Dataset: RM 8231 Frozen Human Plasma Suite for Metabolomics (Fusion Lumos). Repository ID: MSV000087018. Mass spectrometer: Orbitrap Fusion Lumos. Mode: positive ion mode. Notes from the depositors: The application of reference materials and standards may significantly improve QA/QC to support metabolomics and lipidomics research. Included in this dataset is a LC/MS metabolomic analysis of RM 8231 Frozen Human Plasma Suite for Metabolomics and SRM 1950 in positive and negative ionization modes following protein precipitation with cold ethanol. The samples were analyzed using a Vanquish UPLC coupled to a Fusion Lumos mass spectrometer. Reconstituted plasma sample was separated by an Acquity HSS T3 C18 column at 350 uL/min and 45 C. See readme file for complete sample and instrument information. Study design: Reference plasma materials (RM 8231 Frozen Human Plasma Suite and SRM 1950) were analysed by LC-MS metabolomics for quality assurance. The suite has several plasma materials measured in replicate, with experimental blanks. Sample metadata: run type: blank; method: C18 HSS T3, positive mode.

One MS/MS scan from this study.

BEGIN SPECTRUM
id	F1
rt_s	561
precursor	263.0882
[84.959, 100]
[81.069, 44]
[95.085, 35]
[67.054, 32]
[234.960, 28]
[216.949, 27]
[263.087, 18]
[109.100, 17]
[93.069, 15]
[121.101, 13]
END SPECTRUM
Tentative composition C12H16NaO5+. Confidence 0.68.
Structure candidates for C12H16O5 [M+Na]+, most likely first: CMPF, CCCc1oc(CCC(=O)O)c(C(=O)O)c1C 0.35 | something else 0.65
Annotated peaks: 263.087 precursor | 121.101 C9H13+ | 109.100 C8H13+ | 95.085 C7H11+ | 93.069 C7H9+ | 81.069 C6H9+ | 67.054 C5H7+
